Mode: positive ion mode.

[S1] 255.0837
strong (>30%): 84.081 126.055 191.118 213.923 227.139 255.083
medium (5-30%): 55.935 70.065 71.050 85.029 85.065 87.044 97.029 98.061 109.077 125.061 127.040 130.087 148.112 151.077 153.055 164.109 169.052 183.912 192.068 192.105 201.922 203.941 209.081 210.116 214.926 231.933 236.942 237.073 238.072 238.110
Losses from the precursor: H2O to 237.073. Low-mass fragments fit 97.029 C5H5O2+, 87.044 C4H7O2+, 85.029 C4H5O2+, 84.081 C5H10N+, 70.065 C4H8N+. Eluted at 30 s.

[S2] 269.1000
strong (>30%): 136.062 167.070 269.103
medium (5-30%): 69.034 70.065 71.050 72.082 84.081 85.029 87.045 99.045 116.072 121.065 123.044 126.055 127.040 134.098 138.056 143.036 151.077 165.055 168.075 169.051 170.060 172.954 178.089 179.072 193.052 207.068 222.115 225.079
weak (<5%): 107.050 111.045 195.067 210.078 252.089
Losses from the precursor: C6H10O4 to 123.044. Low-mass fragments fit 116.072 C5H10NO2+, 111.045 C6H7O2+, 87.045 C4H7O2+, 85.029 C4H5O2+, 84.081 C5H10N+, 72.082 C4H10N+, 70.065 C4H8N+. Eluted at 30 s.

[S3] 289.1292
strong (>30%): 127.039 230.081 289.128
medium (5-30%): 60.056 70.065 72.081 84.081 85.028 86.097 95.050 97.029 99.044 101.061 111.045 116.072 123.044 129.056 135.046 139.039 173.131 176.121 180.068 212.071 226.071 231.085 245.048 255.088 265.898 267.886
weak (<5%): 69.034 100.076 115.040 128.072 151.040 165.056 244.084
C14H17N4O3+; most likely C14H16N4O3 as [M+H]+. No structure assigned. This scan alone may not settle the call. Estimated probability 0.72. Eluted at 31 s.
Assigned peaks: 289.128 C14H17N4O3+ precursor | 255.088 C13H11N4O2+ (CH6O lost) | 230.081 C13H12NO3+ (CH5N3 lost) | 212.071 C13H10NO2+ (CH7N3O lost) | 151.040 C8H7O3+ | 139.039 C7H7O3+ | 128.072 C6H10NO2+ | 127.039 C6H7O3+ | 123.044 C7H7O2+ | 116.072 C5H10NO2+ | 115.040 C5H7O3+ | 111.045 C6H7O2+ | 101.061 C5H9O2+ | 100.076 C5H10NO+ | 99.044 C5H7O2+ | 97.029 C5H5O2+ | 95.050 C6H7O+ | 86.097 C5H12N+ | 85.028 C4H5O2+ | 84.081 C5H10N+ | 72.081 C4H10N+ | 70.065 C4H8N+ | 69.034 C4H5O+

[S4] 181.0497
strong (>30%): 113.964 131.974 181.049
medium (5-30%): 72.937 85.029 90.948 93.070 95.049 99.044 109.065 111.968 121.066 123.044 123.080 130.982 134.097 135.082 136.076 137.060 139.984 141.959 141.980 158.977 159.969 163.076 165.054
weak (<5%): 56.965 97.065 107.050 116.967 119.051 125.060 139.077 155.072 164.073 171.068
The ion is C9H9O4+. This scan alone may not settle the call. Some main peaks are unassigned, so the spectrum may be mixed. Eluted at 32 s.

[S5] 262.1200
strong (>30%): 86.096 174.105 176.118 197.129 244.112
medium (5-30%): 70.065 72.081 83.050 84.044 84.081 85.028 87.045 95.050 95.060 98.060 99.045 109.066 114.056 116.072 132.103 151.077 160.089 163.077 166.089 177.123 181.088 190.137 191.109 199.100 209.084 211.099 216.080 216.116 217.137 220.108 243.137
C13H16N3O3+; most likely C13H15N3O3 as [M+H]+. No structure assigned. This scan alone may not settle the call. Estimated probability 0.74. Eluted at 32 s.
Assigned peaks: 220.108 C11H14N3O2+ (C2H2O lost) | 176.118 C10H14N3+ (C3H2O3 lost) | 116.072 C5H10NO2+ | 114.056 C5H8NO2+ | 109.066 C7H9O+ | 99.045 C5H7O2+ | 98.060 C5H8NO+ | 95.060 C5H7N2+ | 95.050 C6H7O+ | 87.045 C4H7O2+ | 86.096 C5H12N+ | 85.028 C4H5O2+ | 84.081 C5H10N+ | 84.044 C4H6NO+ | 83.050 C5H7O+ | 72.081 C4H10N+ | 70.065 C4H8N+

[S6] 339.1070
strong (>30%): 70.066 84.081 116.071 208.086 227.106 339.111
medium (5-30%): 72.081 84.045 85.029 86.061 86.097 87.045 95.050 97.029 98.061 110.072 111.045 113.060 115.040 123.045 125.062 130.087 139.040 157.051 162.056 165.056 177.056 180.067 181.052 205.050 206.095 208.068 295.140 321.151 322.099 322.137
Ranked ion formulas (unconfirmed): C17H15N4O4+ (91% of fragment height). Losses from the precursor: C6H10O5 to 177.056. Low-mass fragments fit 130.087 C6H12NO2+, 116.071 C5H10NO2+, 98.061 C5H8NO+, 87.045 C4H7O2+, 86.097 C5H12N+, 86.061 C4H8NO+, 85.029 C4H5O2+, 84.081 C5H10N+, 84.045 C4H6NO+, 72.081 C4H10N+, 70.066 C4H8N+. Eluted at 32 s.

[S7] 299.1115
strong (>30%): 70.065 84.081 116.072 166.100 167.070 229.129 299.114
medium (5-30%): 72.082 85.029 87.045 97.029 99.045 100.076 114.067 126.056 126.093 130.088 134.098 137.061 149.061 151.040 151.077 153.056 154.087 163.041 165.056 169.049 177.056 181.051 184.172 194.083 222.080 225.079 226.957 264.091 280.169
Losses from the precursor: C5H8O4 to 167.070, C6H10O4 to 153.056, C6H10O5 to 137.061. Low-mass fragments fit 154.087 C8H12NO2+, 130.088 C6H12NO2+, 126.093 C7H12NO+, 116.072 C5H10NO2+, 87.045 C4H7O2+, 85.029 C4H5O2+, 84.081 C5H10N+, 72.082 C4H10N+, 70.065 C4H8N+. Eluted at 32 s.

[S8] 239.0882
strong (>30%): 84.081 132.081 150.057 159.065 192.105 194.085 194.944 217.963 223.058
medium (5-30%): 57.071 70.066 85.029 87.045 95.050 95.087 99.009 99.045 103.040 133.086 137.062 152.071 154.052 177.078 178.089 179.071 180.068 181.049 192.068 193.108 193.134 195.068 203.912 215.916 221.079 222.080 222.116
Losses from the precursor: H2O to 221.079. Low-mass fragments fit 99.045 C5H7O2+, 99.009 C4H3O3+, 95.087 C7H11+, 95.050 C6H7O+, 87.045 C4H7O2+, 85.029 C4H5O2+, 84.081 C5H10N+, 57.071 C4H9+. Eluted at 33 s.

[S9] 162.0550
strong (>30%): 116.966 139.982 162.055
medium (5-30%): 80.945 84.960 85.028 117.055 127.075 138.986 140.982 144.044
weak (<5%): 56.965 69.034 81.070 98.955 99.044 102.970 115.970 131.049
Likely magnesium adduct ion: MgC3H12N3OS+. Estimated probability 0.56. Eluted at 33 s.

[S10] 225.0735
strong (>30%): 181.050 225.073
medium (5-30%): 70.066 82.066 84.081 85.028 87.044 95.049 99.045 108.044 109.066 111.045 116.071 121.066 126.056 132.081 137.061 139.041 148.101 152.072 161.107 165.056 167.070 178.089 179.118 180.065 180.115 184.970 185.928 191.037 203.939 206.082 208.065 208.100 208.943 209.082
Low-mass fragments fit 132.081 C9H10N+, 116.071 C5H10NO2+, 111.045 C6H7O2+, 109.066 C7H9O+, 87.044 C4H7O2+, 85.028 C4H5O2+, 82.066 C5H8N+, 70.066 C4H8N+. Eluted at 33 s.

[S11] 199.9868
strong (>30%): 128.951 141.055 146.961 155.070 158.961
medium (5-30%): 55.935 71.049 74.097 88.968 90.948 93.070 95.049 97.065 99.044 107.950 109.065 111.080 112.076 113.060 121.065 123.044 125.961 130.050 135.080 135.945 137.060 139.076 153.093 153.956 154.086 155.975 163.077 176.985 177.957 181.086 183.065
Likely inorganic or metal-containing ion. This scan alone may not settle the call. Estimated probability 0.78. Eluted at 33 s.

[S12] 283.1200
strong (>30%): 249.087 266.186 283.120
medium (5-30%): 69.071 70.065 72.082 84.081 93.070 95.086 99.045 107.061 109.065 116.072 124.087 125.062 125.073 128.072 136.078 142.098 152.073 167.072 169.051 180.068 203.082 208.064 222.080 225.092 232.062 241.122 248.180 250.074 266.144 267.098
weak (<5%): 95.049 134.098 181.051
Low-mass fragments fit 116.072 C5H10NO2+, 95.086 C7H11+, 93.070 C7H9+, 84.081 C5H10N+, 72.082 C4H10N+, 70.065 C4H8N+, 69.071 C5H9+. Eluted at 34 s.

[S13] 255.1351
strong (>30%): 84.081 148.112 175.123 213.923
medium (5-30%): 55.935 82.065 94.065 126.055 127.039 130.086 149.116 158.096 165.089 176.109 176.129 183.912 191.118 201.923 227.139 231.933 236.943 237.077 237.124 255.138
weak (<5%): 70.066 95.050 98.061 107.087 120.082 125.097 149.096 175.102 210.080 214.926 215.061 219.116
[M+H]+ of C12H18N2O4; best candidate, uncertain: pyrraline, NC(CCCCn1c(C=O)ccc1CO)C(=O)O. Estimated probability 0.66. Eluted at 34 s.
Assigned peaks: 237.124 C12H17N2O3+ (H2O lost) | 227.139 C11H19N2O3+ (CO lost) | 191.118 C11H15N2O+ (CH2O2 + H2O lost) | 175.123 C11H15N2+ (CH4O4 lost) | 158.096 C11H12N+ (CH7NO4 lost) | 148.112 C10H14N+ | 130.086 C6H12NO2+ | 127.039 C6H7O3+ | 126.055 C6H8NO2+ | 98.061 C5H8NO+ | 95.050 C6H7O+ | 94.065 C6H8N+ | 84.081 C5H10N+ | 82.065 C5H8N+ | 70.066 C4H8N+
Ranked candidates for C12H18N2O4 [M+H]+: pyrraline, NC(CCCCn1c(C=O)ccc1CO)C(=O)O 0.66 | other 0.34

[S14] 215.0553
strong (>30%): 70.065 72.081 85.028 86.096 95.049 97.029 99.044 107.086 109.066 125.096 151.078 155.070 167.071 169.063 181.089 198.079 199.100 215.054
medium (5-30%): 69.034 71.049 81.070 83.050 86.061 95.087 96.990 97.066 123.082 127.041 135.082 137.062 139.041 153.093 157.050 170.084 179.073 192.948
Low-mass fragments fit 109.066 C7H9O+, 85.028 C4H5O2+, 81.070 C6H9+. Eluted at 34 s.

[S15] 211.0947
strong (>30%): 167.070 211.094
medium (5-30%): 73.029 84.081 87.044 95.050 107.050 123.044 125.061 126.055 137.060 147.031 149.060 151.040 153.056 164.062 168.076 168.090 179.036 187.917 193.088 193.930 194.085 205.931
weak (<5%): 93.071 95.086 97.029 109.066 113.965 121.066 123.082 162.057 165.057 166.099 188.927 195.067
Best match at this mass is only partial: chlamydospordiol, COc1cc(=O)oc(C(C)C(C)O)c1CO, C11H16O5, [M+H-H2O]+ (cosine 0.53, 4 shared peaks). Ranked ion formulas (unconfirmed): C11H15O4+ (51% of fragment height). The first would be C11H14O4 as [M+H]+. If C11H15O4+: main product ions: 167.070 C9H11O3+, 153.056 C8H9O3+, 151.040 C8H7O3+, 149.060 C9H9O2+, 137.060 C8H9O2+, 125.061 C7H9O2+, 123.044 C7H7O2+, 121.066 C8H9O+, 109.066 C7H9O+, 107.050 C7H7O+, 97.029 C5H5O2+, 95.086 C7H11+, 95.050 C6H7O+, 93.071 C7H9+, 87.044 C4H7O2+, 73.029 C3H5O2+. Eluted at 34 s.

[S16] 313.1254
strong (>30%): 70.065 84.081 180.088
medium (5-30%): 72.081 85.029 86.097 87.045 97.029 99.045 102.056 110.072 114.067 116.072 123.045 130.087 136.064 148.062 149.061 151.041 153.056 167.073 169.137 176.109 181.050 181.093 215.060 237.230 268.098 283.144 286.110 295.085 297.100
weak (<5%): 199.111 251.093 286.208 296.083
Low-mass fragments fit 130.087 C6H12NO2+, 123.045 C7H7O2+, 116.072 C5H10NO2+, 102.056 C4H8NO2+, 97.029 C5H5O2+, 87.045 C4H7O2+, 86.097 C5H12N+, 85.029 C4H5O2+, 84.081 C5H10N+, 72.081 C4H10N+, 70.065 C4H8N+. Eluted at 34 s.

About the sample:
Species: Homo sapiens
MS platform: Q Exactive
Study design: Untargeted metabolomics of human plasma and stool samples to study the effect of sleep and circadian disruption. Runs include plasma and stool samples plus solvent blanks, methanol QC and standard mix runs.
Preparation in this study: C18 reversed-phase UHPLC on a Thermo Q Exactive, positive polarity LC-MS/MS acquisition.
Material: feces
Method: C18 RP-UHPLC, positive mode, Q Exactive
Study: ONR HumanStudy
